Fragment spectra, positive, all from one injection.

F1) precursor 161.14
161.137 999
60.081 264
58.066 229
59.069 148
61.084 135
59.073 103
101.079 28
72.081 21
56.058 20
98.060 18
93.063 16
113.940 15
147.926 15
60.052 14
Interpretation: Low-mass fragments fit 72.081 C4H10N+, 60.081 C3H10N+, 58.066 C3H8N+. tR 8.2 min.

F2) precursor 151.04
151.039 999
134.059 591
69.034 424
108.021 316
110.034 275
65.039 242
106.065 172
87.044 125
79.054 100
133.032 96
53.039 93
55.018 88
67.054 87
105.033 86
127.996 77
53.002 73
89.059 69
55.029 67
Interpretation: Low-mass fragments fit 89.059 C4H9O2+, 87.044 C4H7O2+, 79.054 C6H7+, 69.034 C4H5O+, 65.039 C5H5+, 55.029 C2H3N2+, 55.018 C3H3O+, 53.039 C4H5+. tR 8.3 min.

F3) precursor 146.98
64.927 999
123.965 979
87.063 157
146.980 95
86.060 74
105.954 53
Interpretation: Reads as inorganic or metal-containing ion. (p = 0.80). tR 8.2 min.

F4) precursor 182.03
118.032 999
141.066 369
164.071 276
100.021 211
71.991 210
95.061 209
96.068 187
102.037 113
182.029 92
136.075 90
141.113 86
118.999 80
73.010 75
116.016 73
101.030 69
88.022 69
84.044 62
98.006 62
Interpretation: No confident match or formula. tR 8.2 min.

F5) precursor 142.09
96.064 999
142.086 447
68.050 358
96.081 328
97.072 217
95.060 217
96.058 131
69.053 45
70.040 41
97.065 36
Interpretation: Not annotated. tR 8.2 min.

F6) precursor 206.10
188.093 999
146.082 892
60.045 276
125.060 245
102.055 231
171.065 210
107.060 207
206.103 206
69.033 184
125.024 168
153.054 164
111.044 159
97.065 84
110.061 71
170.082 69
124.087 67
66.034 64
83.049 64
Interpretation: Low-mass fragments fit 124.087 C6H10N3+, 107.060 C6H7N2+, 66.034 C4H4N+. tR 8.2 min.

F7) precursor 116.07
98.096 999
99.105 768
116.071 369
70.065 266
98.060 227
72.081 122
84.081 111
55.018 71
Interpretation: Low-mass fragments fit 98.060 C5H8NO+, 84.081 C5H10N+, 72.081 C4H10N+, 70.065 C4H8N+, 55.018 C3H3O+. Commonly read as 70.065 (proline immonium), though other structures fit. tR 8.3 min.

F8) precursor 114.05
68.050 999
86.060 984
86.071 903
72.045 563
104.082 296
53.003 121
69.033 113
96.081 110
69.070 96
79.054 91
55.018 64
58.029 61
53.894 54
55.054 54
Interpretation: Low-mass fragments fit 69.070 C5H9+, 55.054 C4H7+. tR 8.3 min.

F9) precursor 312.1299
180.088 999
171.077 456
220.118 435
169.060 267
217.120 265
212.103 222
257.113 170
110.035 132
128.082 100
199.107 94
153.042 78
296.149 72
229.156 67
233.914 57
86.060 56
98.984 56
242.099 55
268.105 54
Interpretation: Low-mass fragments fit 128.082 C5H10N3O+, 110.035 C4H4N3O+, 86.060 C4H8NO+. tR 8.2 min.

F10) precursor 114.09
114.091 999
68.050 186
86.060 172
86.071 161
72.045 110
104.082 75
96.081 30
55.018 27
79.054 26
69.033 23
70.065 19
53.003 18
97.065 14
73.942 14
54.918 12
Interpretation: Low-mass fragments fit 97.065 C6H9O+, 96.081 C6H10N+, 86.071 C3H8N3+, 86.060 C4H8NO+, 72.045 C3H6NO+, 70.065 C4H8N+, 69.033 C4H5O+, 68.050 C4H6N+, 55.018 C3H3O+. tR 8.3 min.

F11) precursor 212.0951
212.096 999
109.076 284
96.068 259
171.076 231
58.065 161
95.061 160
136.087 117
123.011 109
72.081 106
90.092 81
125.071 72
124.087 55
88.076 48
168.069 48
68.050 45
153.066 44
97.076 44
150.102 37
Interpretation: Low-mass fragments fit 136.087 C7H10N3+, 124.087 C6H10N3+, 109.076 C6H9N2+, 97.076 C5H9N2+, 95.061 C5H7N2+, 90.092 C4H12NO+, 88.076 C4H10NO+, 72.081 C4H10N+, 68.050 C4H6N+, 58.065 C3H8N+. tR 8.3 min.

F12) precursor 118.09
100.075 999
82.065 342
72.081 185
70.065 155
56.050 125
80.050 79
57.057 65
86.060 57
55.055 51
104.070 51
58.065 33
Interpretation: No annotation. tR 8.2 min.

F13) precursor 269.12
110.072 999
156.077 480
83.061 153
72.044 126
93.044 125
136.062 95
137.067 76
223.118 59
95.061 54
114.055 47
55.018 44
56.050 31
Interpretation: Low-mass fragments fit 110.072 C5H8N3+. Commonly read as 110.072 (histidine immonium), though other structures fit. tR 8.3 min.

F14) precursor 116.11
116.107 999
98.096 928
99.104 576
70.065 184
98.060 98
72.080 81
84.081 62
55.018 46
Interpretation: No confident match or formula. tR 8.3 min.

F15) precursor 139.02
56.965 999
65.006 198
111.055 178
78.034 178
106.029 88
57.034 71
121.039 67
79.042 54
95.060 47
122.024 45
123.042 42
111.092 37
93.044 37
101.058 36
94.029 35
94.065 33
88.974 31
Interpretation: Low-mass fragments fit 78.034 C5H4N+. tR 8.3 min.

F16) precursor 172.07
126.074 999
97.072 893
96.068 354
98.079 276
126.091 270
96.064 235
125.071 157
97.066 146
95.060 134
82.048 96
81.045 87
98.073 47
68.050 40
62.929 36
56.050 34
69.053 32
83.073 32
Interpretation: Low-mass fragments fit 95.060 C5H7N2+, 81.045 C4H5N2+. tR 8.3 min.

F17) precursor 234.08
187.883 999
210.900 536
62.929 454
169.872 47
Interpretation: Reads as inorganic or metal-containing ion. (p = 0.80). tR 8.3 min.

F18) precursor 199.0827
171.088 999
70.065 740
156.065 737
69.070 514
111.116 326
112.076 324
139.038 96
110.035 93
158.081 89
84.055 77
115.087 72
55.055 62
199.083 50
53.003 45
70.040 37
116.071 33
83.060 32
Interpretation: Low-mass fragments fit 171.088 C6H11N4O2+, 158.081 C7H12NO3+, 115.087 C5H11N2O+, 110.035 C4H4N3O+, 84.055 C3H6N3+, 70.065 C4H8N+, 69.070 C5H9+. Commonly read as 70.065 (proline immonium), though other structures fit. tR 8.2 min.

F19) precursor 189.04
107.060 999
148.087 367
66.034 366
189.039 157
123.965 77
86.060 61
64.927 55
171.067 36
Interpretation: Low-mass fragments fit 86.060 C4H8NO+, 66.034 C4H4N+. tR 8.2 min.

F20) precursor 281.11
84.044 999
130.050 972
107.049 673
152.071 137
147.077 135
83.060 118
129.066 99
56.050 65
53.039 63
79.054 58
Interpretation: Low-mass fragments fit 152.071 C8H10NO2+, 147.077 C5H11N2O3+, 130.050 C5H8NO3+, 129.066 C5H9N2O2+, 107.049 C7H7O+, 84.044 C4H6NO+, 83.060 C4H7N2+, 79.054 C6H7+, 56.050 C3H6N+, 53.039 C4H5+. Commonly read as 84.044 (glutamate or glutamine fragment), though other structures fit. tR 8.2 min.

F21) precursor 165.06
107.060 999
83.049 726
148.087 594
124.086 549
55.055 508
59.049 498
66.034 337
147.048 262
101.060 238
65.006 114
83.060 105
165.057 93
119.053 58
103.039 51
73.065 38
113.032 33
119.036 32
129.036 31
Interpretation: Low-mass fragments fit 59.049 C3H7O+, 55.055 C4H7+. tR 8.2 min.

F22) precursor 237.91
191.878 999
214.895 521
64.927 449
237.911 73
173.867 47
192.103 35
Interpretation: Reads as inorganic or metal-containing ion. (p = 0.80). tR 8.3 min.

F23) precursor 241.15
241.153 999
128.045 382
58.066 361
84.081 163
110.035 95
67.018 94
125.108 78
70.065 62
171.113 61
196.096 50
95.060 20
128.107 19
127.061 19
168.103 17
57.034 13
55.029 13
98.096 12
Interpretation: Low-mass fragments fit 125.108 C7H13N2+, 84.081 C5H10N+, 70.065 C4H8N+, 58.066 C3H8N+. Commonly read as 84.081 (lysine or pipecolate immonium), 70.065 (proline immonium), though other structures fit. tR 8.2 min.

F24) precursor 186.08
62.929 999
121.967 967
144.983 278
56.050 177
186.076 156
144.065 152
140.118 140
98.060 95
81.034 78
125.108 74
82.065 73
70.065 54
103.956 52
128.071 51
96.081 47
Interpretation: Low-mass fragments fit 125.108 C7H13N2+, 82.065 C5H8N+, 70.065 C4H8N+, 56.050 C3H6N+. tR 8.2 min.

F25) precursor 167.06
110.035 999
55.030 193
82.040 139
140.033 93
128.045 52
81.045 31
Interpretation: Not annotated. tR 8.3 min.

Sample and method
Source: Homo sapiens
Mass spectrometer: Q Exactive
Preparation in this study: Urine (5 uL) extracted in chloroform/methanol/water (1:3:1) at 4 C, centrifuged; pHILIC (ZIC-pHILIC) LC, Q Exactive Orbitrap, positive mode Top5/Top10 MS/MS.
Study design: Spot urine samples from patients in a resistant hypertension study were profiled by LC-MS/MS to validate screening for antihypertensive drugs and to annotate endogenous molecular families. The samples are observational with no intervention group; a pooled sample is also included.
Method: pHILIC, Q Exactive, positive mode MS/MS
Clinical group: resistant hypertension patients
Smoking: ExSmoker
Extract: chloroform/methanol/water (1:3:1)
Material: urine
Data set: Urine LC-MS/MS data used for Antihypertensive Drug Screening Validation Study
